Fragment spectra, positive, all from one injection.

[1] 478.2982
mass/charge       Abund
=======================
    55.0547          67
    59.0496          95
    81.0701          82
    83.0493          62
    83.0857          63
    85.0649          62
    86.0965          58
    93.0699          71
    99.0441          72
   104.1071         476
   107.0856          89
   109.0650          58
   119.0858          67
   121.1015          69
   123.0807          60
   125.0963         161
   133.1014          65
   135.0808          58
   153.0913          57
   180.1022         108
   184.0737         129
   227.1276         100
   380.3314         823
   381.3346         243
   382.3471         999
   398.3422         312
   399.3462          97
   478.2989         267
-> Ion formula probably C27H44NO4S+. This scan alone may not settle the call. Retention 3.7 min.
Annotated peaks: 55.0547: C4H7+; 59.0496: C3H7O+; 81.0701: C6H9+; 83.0493: C5H7O+; 83.0857: C6H11+; 85.0649: C5H9O+; 86.0965: C5H12N+; 93.0699: C7H9+; 99.0441: C5H7O2+; 104.1071: C5H14NO+; 107.0856: C8H11+; 109.0650: C7H9O+; 119.0858: C9H11+; 121.1015: C9H13+; 123.0807: C8H11O+; 125.0963: C8H13O+; 133.1014: C10H13+; 135.0808: C9H11O+; 153.0913: C9H13O2+; 180.1022: C10H14NO2+; 184.0737: C9H12O4+•; 227.1276: C12H19O4+; 380.3314: C27H42N+ (H2O4S lost); 382.3471: C27H44N+ (O4S lost); 398.3422: C27H44NO+ (SO3 lost); 478.2989: C27H44NO4S+ precursor

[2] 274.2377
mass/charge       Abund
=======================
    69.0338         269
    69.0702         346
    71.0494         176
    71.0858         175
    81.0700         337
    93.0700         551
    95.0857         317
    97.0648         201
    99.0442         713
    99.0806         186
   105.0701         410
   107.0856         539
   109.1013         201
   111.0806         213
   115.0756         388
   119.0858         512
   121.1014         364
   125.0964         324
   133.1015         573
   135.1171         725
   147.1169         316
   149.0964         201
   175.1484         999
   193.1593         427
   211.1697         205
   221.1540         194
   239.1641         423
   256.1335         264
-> Ion formula probably C15H32NO3+. Retention 3.7 min.
Annotated peaks: 69.0338: C4H5O+; 69.0702: C5H9+; 71.0494: C4H7O+; 71.0858: C5H11+; 81.0700: C6H9+ (C9H23NO3 lost); 93.0700: C7H9+ (C8H23NO3 lost); 95.0857: C7H11+ (C8H21NO3 lost); 97.0648: C6H9O+ (C9H23NO2 lost); 99.0442: C5H7O2+ (C10H25NO lost); 99.0806: C6H11O+ (C9H21NO2 lost); 105.0701: C8H9+ (C7H23NO3 lost); 107.0856: C8H11+ (C7H21NO3 lost); 109.1013: C8H13+ (C7H19NO3 lost); 111.0806: C7H11O+ (C8H21NO2 lost); 115.0756: C6H11O2+ (C9H21NO lost); 119.0858: C9H11+ (C6H21NO3 lost); 121.1014: C9H13+ (C6H19NO3 lost); 125.0964: C8H13O+ (C7H19NO2 lost); 133.1015: C10H13+ (C5H19NO3 lost); 135.1171: C10H15+ (C5H17NO3 lost); 147.1169: C11H15+ (C4H17NO3 lost); 149.0964: C10H13O+ (C5H19NO2 lost); 175.1484: C13H19+ (C2H13NO3 lost); 193.1593: C13H21O+ (C2H11NO2 lost); 211.1697: C13H23O2+ (C2H9NO lost)

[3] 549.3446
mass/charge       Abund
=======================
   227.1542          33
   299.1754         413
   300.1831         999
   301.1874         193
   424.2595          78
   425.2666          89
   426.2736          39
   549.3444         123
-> Ion formula C32H45N4O4+; adduct and structure open. Class: Tetrapyrroles and derivatives. This scan alone may not settle the call. Retention 3.7 min.
Annotated peaks: 299.1754: C18H23N2O2+; 300.1831: C18H24N2O2+•; 424.2595: C25H34N3O3+ (C7H11NO lost); 549.3444: C32H45N4O4+ precursor

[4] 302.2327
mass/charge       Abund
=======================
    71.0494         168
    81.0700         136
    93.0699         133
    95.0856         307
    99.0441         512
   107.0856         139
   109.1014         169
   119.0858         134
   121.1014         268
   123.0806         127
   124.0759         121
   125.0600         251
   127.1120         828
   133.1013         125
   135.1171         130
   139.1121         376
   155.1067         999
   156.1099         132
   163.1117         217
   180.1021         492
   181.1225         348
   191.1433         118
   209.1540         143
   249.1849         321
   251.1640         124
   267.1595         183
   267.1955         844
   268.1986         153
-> Likely formula C16H28O4 ([M+NH4]+, ion C16H32NO4+). Retention 3.8 min.
Annotated peaks: 71.0494: C4H7O+; 81.0700: C6H9+; 93.0699: C7H9+; 95.0856: C7H11+; 99.0441: C5H7O2+; 107.0856: C8H11+ (C8H21NO4 lost); 109.1014: C8H13+ (C8H19NO4 lost); 119.0858: C9H11+ (C7H21NO4 lost); 121.1014: C9H13+ (C7H19NO4 lost); 123.0806: C8H11O+ (C8H21NO3 lost); 125.0600: C7H9O2+ (C9H23NO2 lost); 127.1120: C8H15O+ (C8H17NO3 lost); 133.1013: C10H13+ (C6H19NO4 lost); 135.1171: C10H15+ (C6H17NO4 lost); 139.1121: C9H15O+ (C7H17NO3 lost); 155.1067: C9H15O2+ (C7H17NO2 lost); 163.1117: C11H15O+ (C5H17NO3 lost); 191.1433: C13H19O+ (C3H13NO3 lost); 209.1540: C13H21O2+ (C3H11NO2 lost); 249.1849: C16H25O2+ (2 H2O + NH3 lost); 267.1955: C16H27O3+ (H2O + NH3 lost)

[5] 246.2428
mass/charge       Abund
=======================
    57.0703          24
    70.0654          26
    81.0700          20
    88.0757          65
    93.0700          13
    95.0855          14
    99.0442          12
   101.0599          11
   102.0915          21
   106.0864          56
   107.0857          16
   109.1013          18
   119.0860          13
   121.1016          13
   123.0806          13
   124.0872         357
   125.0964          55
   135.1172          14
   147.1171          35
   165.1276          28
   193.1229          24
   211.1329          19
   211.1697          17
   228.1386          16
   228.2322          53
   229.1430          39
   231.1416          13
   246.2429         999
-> Ion formula probably C14H32NO2+. Retention 3.8 min.

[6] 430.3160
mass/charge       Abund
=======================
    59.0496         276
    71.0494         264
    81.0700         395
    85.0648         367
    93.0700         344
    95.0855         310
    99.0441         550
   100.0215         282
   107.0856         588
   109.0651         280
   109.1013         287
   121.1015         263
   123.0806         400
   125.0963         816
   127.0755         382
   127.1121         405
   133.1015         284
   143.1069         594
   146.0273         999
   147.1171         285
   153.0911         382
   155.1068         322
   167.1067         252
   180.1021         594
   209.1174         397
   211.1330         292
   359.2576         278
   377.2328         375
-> Ion formula probably C23H44NO6+. This scan alone may not settle the call. Retention 3.8 min.
Annotated peaks: 59.0496: C3H7O+; 71.0494: C4H7O+; 81.0700: C6H9+; 85.0648: C5H9O+; 93.0700: C7H9+; 95.0855: C7H11+; 99.0441: C5H7O2+; 107.0856: C8H11+; 109.0651: C7H9O+; 109.1013: C8H13+; 121.1015: C9H13+; 123.0806: C8H11O+; 125.0963: C8H13O+; 127.0755: C7H11O2+; 127.1121: C8H15O+; 133.1015: C10H13+; 143.1069: C8H15O2+; 147.1171: C11H15+; 153.0911: C9H13O2+; 155.1068: C9H15O2+; 167.1067: C10H15O2+; 180.1021: C10H14NO2+; 209.1174: C12H17O3+; 211.1330: C12H19O3+; 359.2576: C23H35O3+ (H9NO3 lost)

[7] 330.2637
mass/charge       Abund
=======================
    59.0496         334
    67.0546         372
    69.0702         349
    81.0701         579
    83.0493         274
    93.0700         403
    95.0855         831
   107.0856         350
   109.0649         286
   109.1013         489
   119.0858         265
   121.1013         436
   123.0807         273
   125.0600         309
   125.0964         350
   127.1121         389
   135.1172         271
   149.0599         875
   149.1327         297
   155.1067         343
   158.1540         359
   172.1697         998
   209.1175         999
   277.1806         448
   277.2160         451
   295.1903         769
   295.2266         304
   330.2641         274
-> Likely formula C18H35NO4 ([M+H]+, ion C18H36NO4+). This scan alone may not settle the call. Retention 3.8 min.
Annotated peaks: 59.0496: C3H7O+; 67.0546: C5H7+; 69.0702: C5H9+; 81.0701: C6H9+; 83.0493: C5H7O+; 93.0700: C7H9+; 95.0855: C7H11+; 107.0856: C8H11+; 109.0649: C7H9O+; 109.1013: C8H13+; 119.0858: C9H11+; 121.1013: C9H13+; 123.0807: C8H11O+; 125.0600: C7H9O2+; 125.0964: C8H13O+; 127.1121: C8H15O+; 135.1172: C10H15+ (C8H21NO4 lost); 149.0599: C9H9O2+ (C9H27NO2 lost); 149.1327: C11H17+ (C7H19NO4 lost); 155.1067: C9H15O2+ (C9H21NO2 lost); 158.1540: C9H20NO+ (C9H16O3 lost); 172.1697: C10H22NO+ (C8H14O3 lost); 277.2160: C18H29O2+ (2 H2O + NH3 lost); 295.2266: C18H31O3+ (H2O + NH3 lost); 330.2641: C18H36NO4+ precursor

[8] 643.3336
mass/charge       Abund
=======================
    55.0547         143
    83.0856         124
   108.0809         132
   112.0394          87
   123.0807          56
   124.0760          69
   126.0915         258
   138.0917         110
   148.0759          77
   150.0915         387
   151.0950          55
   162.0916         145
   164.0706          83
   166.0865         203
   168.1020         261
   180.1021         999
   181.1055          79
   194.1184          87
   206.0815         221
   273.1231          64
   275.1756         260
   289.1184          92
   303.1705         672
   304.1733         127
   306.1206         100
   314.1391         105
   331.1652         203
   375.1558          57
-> Fragments with one fitting formula: 166.0865 C9H12NO2+, 150.0915 C9H12NO+, 138.0917 C8H12NO+, 126.0915 C7H12NO+, 124.0760 C7H10NO+, 123.0807 C8H11O+, 112.0394 C5H6NO2+, 108.0809 C7H10N+, 83.0856 C6H11+, 55.0547 C4H7+. Formula candidates: C33H47N4O9+ 0.24. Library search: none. Retention 3.8 min.

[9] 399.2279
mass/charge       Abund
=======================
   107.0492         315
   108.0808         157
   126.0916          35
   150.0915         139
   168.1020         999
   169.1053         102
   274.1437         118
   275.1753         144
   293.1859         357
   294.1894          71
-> Likely formula C23H30N2O4 ([M+H]+, ion C23H31N2O4+). Retention 3.8 min.
Annotated peaks: 107.0492: C7H7O+; 108.0808: C7H10N+; 150.0915: C9H12NO+; 168.1020: C9H14NO2+; 274.1437: C16H20NO3+ (C7H11NO lost); 275.1753: C16H23N2O2+ (C7H8O2 lost); 293.1859: C16H25N2O3+ (C7H6O lost)

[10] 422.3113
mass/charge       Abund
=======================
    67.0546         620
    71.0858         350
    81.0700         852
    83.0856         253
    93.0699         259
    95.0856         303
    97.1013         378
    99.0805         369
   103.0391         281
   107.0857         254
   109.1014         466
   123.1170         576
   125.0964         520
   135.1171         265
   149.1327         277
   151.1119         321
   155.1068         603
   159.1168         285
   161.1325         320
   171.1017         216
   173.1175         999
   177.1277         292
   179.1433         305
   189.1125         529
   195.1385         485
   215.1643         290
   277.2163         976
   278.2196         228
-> Likely the lipid MG 18:1;O3 (C21H40O7, [M+NH4]+). Retention 3.8 min.
Annotated peaks: 67.0546: C5H7+; 71.0858: C5H11+; 81.0700: C6H9+; 83.0856: C6H11+; 93.0699: C7H9+; 95.0856: C7H11+; 97.1013: C7H13+; 99.0805: C6H11O+; 103.0391: C4H7O3+; 107.0857: C8H11+; 109.1014: C8H13+; 123.1170: C9H15+; 125.0964: C8H13O+; 135.1171: C10H15+; 149.1327: C11H17+; 151.1119: C10H15O+; 155.1068: C9H15O2+; 159.1168: C12H15+; 161.1325: C12H17+; 171.1017: C9H15O3+; 173.1175: C9H17O3+; 177.1277: C12H17O+; 179.1433: C12H19O+; 189.1125: C9H17O4+; 195.1385: C12H19O2+; 215.1643: C12H23O3+; 277.2163: C18H29O2+ (C3H15NO5 lost)

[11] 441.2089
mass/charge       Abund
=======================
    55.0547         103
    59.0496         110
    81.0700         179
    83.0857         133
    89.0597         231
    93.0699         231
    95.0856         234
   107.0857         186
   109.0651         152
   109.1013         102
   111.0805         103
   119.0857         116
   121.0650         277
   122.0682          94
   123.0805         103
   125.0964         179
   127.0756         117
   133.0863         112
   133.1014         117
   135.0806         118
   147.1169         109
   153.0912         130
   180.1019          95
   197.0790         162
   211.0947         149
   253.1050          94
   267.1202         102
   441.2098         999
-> Ion formula probably C20H34NaO9+. Retention 3.8 min.
Annotated peaks: 55.0547: C4H7+; 59.0496: C3H7O+; 81.0700: C6H9+; 83.0857: C6H11+; 89.0597: C4H9O2+; 93.0699: C7H9+; 95.0856: C7H11+; 107.0857: C8H11+; 109.0651: C7H9O+; 109.1013: C8H13+; 111.0805: C7H11O+; 119.0857: C9H11+; 121.0650: C8H9O+; 123.0805: C8H11O+; 125.0964: C8H13O+; 127.0756: C7H11O2+; 133.0863: C6H13O3+; 133.1014: C10H13+; 135.0806: C9H11O+; 147.1169: C11H15+; 153.0912: C9H13O2+; 197.0790: C8H14NaO4+; 211.0947: C9H16NaO4+; 253.1050: C11H18NaO5+ (C9H16O4 lost); 267.1202: C12H20NaO5+ (C8H14O4 lost); 441.2098: C20H34NaO9+ precursor

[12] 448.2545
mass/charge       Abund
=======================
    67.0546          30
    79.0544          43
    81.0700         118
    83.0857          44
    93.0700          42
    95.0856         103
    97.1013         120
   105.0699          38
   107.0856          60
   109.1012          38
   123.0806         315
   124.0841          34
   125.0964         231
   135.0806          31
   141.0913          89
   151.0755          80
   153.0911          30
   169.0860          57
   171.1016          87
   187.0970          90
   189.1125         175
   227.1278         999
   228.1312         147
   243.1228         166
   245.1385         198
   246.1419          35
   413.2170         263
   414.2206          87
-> Ion formula probably C21H38NO9+. Retention 3.9 min.
Annotated peaks: 79.0544: C6H7+; 81.0700: C6H9+; 83.0857: C6H11+; 93.0700: C7H9+; 95.0856: C7H11+; 97.1013: C7H13+; 107.0856: C8H11+; 123.0806: C8H11O+; 125.0964: C8H13O+; 141.0913: C8H13O2+; 151.0755: C9H11O2+; 169.0860: C9H13O3+; 171.1016: C9H15O3+; 187.0970: C9H15O4+; 189.1125: C9H17O4+; 227.1278: C12H19O4+; 243.1228: C12H19O5+; 245.1385: C12H21O5+; 413.2170: C21H33O8+ (H2O + NH3 lost)

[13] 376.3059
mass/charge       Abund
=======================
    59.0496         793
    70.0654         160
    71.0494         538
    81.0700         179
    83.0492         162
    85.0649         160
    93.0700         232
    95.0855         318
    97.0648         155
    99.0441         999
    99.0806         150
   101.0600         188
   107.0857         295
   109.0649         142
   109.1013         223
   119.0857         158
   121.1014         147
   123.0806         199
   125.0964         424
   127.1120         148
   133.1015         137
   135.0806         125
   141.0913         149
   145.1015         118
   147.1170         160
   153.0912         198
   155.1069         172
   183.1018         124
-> Likely formula C20H38O5 ([M+NH4]+, ion C20H42NO5+). Retention 3.9 min.
Annotated peaks: 59.0496: C3H7O+; 71.0494: C4H7O+; 81.0700: C6H9+; 83.0492: C5H7O+; 85.0649: C5H9O+; 93.0700: C7H9+; 95.0855: C7H11+; 97.0648: C6H9O+; 99.0441: C5H7O2+; 99.0806: C6H11O+; 101.0600: C5H9O2+; 107.0857: C8H11+; 109.0649: C7H9O+; 109.1013: C8H13+; 119.0857: C9H11+; 121.1014: C9H13+; 123.0806: C8H11O+; 125.0964: C8H13O+; 127.1120: C8H15O+; 133.1015: C10H13+; 135.0806: C9H11O+; 141.0913: C8H13O2+; 145.1015: C11H13+; 147.1170: C11H15+; 153.0912: C9H13O2+; 155.1069: C9H15O2+; 183.1018: C10H15O3+ (C10H27NO2 lost)

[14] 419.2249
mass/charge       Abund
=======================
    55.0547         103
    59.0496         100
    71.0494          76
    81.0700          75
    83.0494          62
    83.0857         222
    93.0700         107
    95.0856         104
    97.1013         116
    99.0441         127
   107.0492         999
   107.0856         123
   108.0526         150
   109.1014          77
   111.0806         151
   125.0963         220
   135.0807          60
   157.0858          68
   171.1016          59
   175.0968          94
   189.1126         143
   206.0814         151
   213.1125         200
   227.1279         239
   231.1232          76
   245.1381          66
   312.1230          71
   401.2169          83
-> Fragments with one fitting formula: 171.1016 C9H15O3+, 157.0858 C8H13O3+, 135.0807 C9H11O+, 125.0963 C8H13O+, 111.0806 C7H11O+, 109.1014 C8H13+, 107.0856 C8H11+, 107.0492 C7H7O+, 99.0441 C5H7O2+, 97.1013 C7H13+, 95.0856 C7H11+, 93.0700 C7H9+, 83.0857 C6H11+, 83.0494 C5H7O+, 81.0700 C6H9+, 71.0494 C4H7O+, 59.0496 C3H7O+, 55.0547 C4H7+. Formula candidates: C24H35O4S+ 0.30; C18H36NaO9+ 0.19. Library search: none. Retention 3.9 min.

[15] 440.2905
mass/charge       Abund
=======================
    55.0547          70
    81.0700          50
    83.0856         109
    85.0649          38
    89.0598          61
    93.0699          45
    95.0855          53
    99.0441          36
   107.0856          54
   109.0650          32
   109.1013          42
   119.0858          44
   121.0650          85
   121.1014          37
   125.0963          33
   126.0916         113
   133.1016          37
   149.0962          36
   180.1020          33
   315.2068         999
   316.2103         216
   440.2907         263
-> Formula candidates: C26H38N3O3+ 0.54. The first would be C26H37N3O3 as [M+H]+. Assuming C26H38N3O3+: fragments: 315.2068 C19H27N2O2+, 126.0916 C7H12NO+, 121.0650 C8H9O+, 119.0858 C9H11+, 109.1013 C8H13+, 107.0856 C8H11+, 95.0855 C7H11+, 93.0699 C7H9+, 83.0856 C6H11+, 81.0700 C6H9+, 55.0547 C4H7+. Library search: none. Retention 3.9 min.

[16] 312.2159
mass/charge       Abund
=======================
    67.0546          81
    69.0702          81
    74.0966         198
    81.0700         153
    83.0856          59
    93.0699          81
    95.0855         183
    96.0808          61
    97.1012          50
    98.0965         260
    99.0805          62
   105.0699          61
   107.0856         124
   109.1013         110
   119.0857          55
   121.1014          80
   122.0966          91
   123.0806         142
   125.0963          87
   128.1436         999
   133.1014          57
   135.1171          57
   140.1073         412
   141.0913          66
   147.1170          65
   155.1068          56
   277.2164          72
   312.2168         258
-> Fragments with one fitting formula: 155.1068 C9H15O2+, 147.1170 C11H15+, 141.0913 C8H13O2+, 140.1073 C8H14NO+, 135.1171 C10H15+, 133.1014 C10H13+, 128.1436 C8H18N+, 125.0963 C8H13O+, 123.0806 C8H11O+, 122.0966 C8H12N+, 121.1014 C9H13+, 119.0857 C9H11+, 109.1013 C8H13+, 107.0856 C8H11+, 105.0699 C8H9+, 99.0805 C6H11O+, 98.0965 C6H12N+, 97.1012 C7H13+, 96.0808 C6H10N+, 95.0855 C7H11+, 93.0699 C7H9+, 83.0856 C6H11+, 81.0700 C6H9+, 74.0966 C4H12N+, 69.0702 C5H9+, 67.0546 C5H7+. No formula scored well. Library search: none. Retention 3.9 min.

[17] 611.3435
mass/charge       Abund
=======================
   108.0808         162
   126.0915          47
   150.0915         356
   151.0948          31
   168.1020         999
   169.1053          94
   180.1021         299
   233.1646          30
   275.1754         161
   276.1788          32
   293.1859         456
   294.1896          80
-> Ion formula probably C33H47N4O7+. Class: Tetrapyrroles and derivatives. Retention 3.9 min.
Annotated peaks: 108.0808: C7H10N+; 126.0915: C7H12NO+; 150.0915: C9H12NO+; 168.1020: C9H14NO2+; 180.1021: C10H14NO2+; 275.1754: C16H23N2O2+; 293.1859: C16H25N2O3+

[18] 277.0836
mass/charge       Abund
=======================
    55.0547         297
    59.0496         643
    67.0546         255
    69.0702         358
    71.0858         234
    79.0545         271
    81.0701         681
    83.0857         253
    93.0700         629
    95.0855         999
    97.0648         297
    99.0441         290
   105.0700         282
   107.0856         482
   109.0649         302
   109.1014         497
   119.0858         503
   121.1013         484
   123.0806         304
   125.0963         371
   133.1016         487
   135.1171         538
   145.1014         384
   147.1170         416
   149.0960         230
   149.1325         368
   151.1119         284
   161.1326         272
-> Formula candidates: C11H18O6P+ 0.83. The first would be C11H17O6P as [M+H]+. Assuming C11H18O6P+: fragments: 151.1119 C10H15O+, 149.0960 C10H13O+, 147.1170 C11H15+, 145.1014 C11H13+, 135.1171 C10H15+, 133.1016 C10H13+, 125.0963 C8H13O+, 123.0806 C8H11O+, 121.1013 C9H13+, 119.0858 C9H11+, 109.1014 C8H13+, 109.0649 C7H9O+, 107.0856 C8H11+, 105.0700 C8H9+, 99.0441 C5H7O2+, 97.0648 C6H9O+, 95.0855 C7H11+, 93.0700 C7H9+, 83.0857 C6H11+, 81.0701 C6H9+, 79.0545 C6H7+, 71.0858 C5H11+, 69.0702 C5H9+, 67.0546 C5H7+, 59.0496 C3H7O+, 55.0547 C4H7+. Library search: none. Retention 3.9 min.

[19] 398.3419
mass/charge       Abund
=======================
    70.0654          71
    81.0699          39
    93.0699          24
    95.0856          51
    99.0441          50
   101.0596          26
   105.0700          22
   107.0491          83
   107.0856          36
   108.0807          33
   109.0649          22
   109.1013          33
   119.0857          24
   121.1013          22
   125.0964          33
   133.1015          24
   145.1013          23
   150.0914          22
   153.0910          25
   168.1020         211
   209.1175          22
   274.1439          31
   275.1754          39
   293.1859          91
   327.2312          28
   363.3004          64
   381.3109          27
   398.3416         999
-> Ion formula probably C27H44NO+. This ion alone may not settle the call. Retention 3.9 min.

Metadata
Organism: Homo sapiens
Instrument: Q Exactive
Study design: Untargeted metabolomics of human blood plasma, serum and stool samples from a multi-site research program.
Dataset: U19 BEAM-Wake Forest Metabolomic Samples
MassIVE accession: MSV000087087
